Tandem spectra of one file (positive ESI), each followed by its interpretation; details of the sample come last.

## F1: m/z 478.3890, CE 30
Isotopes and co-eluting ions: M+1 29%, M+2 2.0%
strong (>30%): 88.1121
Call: Ion formula C29H52NO4+; adduct and structure open. Class: Steroids and steroid derivatives. This scan alone may not settle the call. It comes off at 590 s.

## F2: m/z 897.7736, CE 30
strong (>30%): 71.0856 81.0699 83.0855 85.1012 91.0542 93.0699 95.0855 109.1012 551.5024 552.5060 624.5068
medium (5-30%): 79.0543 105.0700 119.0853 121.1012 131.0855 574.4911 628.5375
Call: Ion formula C57H102NO6+; adduct and structure open. Class: Glycerolipids. The selected precursor is its M+1 isotope peak. It comes off at 603 s.

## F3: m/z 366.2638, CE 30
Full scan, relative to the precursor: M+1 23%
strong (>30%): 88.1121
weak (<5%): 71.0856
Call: Best ion formula, uncertain: C21H36NO4+. It comes off at 602 s.

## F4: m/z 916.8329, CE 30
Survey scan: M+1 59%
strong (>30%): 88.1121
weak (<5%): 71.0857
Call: Best ion formula, uncertain: C58H110NO6+. It comes off at 598 s.

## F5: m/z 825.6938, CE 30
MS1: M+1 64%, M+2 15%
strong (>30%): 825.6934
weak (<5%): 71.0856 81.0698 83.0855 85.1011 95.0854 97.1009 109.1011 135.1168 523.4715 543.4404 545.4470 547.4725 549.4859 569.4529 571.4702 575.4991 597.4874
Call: Fragments: 547.4725 C35H63O4+, 95.0854 C7H11+, 81.0698 C6H9+. Best ion formula, uncertain: C51H94NaO6+. Class: Glycerolipids. It comes off at 595 s.

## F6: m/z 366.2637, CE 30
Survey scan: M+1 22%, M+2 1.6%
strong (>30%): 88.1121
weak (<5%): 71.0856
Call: Fragment formulas: 88.1121 C5H14N+, 71.0856 C5H11+. Best ion formula, uncertain: C21H36NO4+. It comes off at 592 s.

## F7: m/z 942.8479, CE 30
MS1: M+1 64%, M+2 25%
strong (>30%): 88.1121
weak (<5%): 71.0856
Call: Best ion formula, uncertain: C60H112NO6+. It comes off at 600 s.

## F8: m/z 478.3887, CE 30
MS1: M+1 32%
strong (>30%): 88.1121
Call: Ion formula C29H52NO4+; adduct and structure open. Class: Steroids and steroid derivatives. This scan alone may not settle the call. It comes off at 600 s.

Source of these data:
Organism: Homo sapiens
MS platform: Thermo Q Exactive HF hybrid Orbitrap
Treatment: fatty acid supplementation
Time: 12 days
Method: reversed phase C18, positive mode
Material: iPSC-derived cardiomyocytes
Genotype: HADHA mutant
Mass range: lowmz
Data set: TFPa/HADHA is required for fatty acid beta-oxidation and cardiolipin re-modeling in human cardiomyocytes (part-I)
